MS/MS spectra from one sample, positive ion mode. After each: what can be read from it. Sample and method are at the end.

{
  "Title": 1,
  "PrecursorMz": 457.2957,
  "msms": [[107.083, 26], [109.101, 39, "C8H13+"], [119.087, 23], [121.101, 37], [133.101, 34], [135.117, 33], [145.102, 21], [147.118, 41], [149.094, 25], [159.119, 30], [161.131, 40], [171.116, 37, "C13H15+"], [175.111, 32, "C12H15O+"], [175.146, 23], [177.163, 22, "C13H21+"], [183.116, 38, "C14H15+"], [187.110, 30], [187.149, 23, "C14H19+"], [189.130, 24], [189.165, 27, "C14H21+"], [191.107, 26, "C12H15O2+"], [195.118, 22, "C15H15+"], [199.111, 24, "C14H15O+"], [201.126, 21], [203.143, 24, "C14H19O+"], [205.122, 27, "C13H17O2+"], [213.126, 24], [225.128, 25, "C16H17O+"], [231.172, 22], [243.138, 24, "C16H19O2+"], [271.131, 40, "C17H19O3+"], [317.139, 100, "C18H21O5+"], [413.302, 29], [414.305, 28], [439.284, 22, "C28H39O4+ (loss of H2O)"], [457.295, 45, "C28H41O5+ (precursor)"]]
}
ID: Ion formula probably C28H41O5+. It comes off at 4.9 min.

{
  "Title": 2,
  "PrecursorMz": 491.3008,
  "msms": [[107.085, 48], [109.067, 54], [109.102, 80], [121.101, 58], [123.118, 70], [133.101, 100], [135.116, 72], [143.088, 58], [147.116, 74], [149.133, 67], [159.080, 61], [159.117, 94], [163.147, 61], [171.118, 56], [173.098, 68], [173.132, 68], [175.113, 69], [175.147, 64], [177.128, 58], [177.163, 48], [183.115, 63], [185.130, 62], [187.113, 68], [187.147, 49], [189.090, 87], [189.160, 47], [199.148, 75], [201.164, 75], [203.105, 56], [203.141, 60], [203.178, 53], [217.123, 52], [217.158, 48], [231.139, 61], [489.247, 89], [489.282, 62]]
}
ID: Ion formula probably C28H43O7+. It comes off at 5.0 min.

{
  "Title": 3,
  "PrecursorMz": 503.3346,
  "msms": [[109.100, 44], [121.101, 47], [123.116, 32, "C9H15+"], [133.100, 70], [135.079, 53], [135.117, 67], [137.096, 35, "C9H13O+"], [145.100, 43], [147.116, 66], [149.096, 48, "C10H13O+"], [149.134, 56], [159.117, 75, "C12H15+"], [161.132, 63, "C12H17+"], [163.112, 50, "C11H15O+"], [171.117, 42, "C13H15+"], [173.131, 53, "C13H17+"], [175.147, 82, "C13H19+"], [185.131, 37], [187.148, 75, "C14H19+"], [189.127, 42, "C13H17O+"], [189.163, 73, "C14H21+"], [201.127, 61, "C14H17O+"], [203.143, 82, "C14H19O+"], [205.159, 43, "C14H21O+"], [213.131, 37], [215.144, 56, "C15H19O+"], [217.122, 51, "C14H17O2+"], [217.159, 33, "C15H21O+"], [231.138, 61, "C15H19O2+"], [233.156, 32], [235.168, 70], [449.303, 37, "C30H41O3+ (loss of 3 H2O)"], [467.316, 68, "C30H43O4+ (loss of 2 H2O)"], [485.329, 100], [501.278, 57], [501.314, 66]]
}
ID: Ion formula C30H47O6+; adduct and structure open. It comes off at 5.0 min.

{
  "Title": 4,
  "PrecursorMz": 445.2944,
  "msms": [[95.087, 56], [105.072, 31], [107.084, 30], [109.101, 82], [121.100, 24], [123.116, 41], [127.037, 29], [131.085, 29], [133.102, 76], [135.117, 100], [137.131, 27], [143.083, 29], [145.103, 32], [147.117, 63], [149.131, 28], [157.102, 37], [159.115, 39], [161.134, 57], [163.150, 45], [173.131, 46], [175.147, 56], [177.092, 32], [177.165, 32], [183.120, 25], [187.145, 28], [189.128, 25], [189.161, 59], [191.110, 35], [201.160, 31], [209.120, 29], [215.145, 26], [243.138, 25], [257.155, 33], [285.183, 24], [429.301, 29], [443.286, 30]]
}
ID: Ion formula C27H41O5+; adduct and structure open. It comes off at 5.1 min.

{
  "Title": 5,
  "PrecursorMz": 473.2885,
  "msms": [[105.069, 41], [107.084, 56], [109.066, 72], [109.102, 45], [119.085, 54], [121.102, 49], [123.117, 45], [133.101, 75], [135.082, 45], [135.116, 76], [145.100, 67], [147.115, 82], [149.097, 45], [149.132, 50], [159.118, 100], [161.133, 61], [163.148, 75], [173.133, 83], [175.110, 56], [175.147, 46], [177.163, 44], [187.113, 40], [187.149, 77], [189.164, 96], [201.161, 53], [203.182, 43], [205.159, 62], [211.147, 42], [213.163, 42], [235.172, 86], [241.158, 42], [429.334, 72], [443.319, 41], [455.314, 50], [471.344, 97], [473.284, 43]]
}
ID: Ion formula probably C28H41O6+. It comes off at 5.3 min.

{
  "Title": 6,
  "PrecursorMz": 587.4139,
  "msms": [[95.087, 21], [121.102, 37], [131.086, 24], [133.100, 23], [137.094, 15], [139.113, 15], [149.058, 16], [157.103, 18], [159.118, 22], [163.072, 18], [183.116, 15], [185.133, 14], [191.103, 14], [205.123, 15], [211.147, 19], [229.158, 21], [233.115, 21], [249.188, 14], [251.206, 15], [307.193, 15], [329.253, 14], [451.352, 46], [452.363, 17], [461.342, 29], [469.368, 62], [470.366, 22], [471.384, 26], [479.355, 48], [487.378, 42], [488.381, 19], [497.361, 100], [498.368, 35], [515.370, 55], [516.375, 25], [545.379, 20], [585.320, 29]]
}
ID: By mass alone: 131.086 C10H11+. It comes off at 5.3 min.

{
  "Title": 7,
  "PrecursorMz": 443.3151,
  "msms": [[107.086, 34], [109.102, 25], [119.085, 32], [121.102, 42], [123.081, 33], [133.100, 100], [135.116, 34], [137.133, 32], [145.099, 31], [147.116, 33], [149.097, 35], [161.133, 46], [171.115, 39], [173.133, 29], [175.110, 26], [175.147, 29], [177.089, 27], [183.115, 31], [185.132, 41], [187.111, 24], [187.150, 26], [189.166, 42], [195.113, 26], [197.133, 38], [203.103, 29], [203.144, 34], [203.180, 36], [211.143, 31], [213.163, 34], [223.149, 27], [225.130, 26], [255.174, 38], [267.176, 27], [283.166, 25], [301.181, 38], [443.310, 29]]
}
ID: Ion formula probably C28H43O4+. It comes off at 5.3 min.

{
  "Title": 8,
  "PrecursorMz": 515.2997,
  "msms": [[107.083, 7], [121.101, 10], [137.134, 6], [147.116, 9], [153.090, 8], [161.095, 7], [161.132, 10, "C12H17+"], [163.110, 13], [165.127, 24, "C11H17O+"], [175.111, 10, "C12H15O+"], [175.148, 6, "C13H19+"], [187.146, 13], [189.091, 7, "C12H13O2+"], [189.125, 7], [189.165, 9], [193.122, 100, "C12H17O2+"], [201.161, 7], [203.107, 7, "C13H15O2+"], [219.136, 7], [235.170, 10, "C15H23O2+"], [239.177, 7], [329.209, 9, "C21H29O3+"], [397.274, 14, "C26H37O3+"], [399.289, 35, "C26H39O3+"], [400.288, 10], [413.312, 11], [423.290, 15, "C28H39O3+ (loss of C2H4O4)"], [441.298, 37, "C28H41O4+ (loss of C2H2O3)"], [442.298, 11], [451.280, 10], [469.294, 79, "C29H41O5+ (loss of CH2O2)"], [470.297, 22], [471.303, 6], [497.284, 8], [513.293, 12], [515.298, 73]]
}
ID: Ion C30H43O7+, likely [M+H]+ of C30H42O7; structure open. It comes off at 5.3 min.

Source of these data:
Organism or sample type: Atta texana
Instrument: maXis
Study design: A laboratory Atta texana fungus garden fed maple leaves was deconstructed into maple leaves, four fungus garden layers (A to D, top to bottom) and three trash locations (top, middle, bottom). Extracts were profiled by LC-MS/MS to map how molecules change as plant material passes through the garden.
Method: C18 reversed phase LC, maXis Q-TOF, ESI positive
Extract: dichloromethane-methanol (2:1)
Material: fungus garden
Setting: fungus garden layer C
Project: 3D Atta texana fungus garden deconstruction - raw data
Keywords: Atta texana, Fungus-growing Atta texana
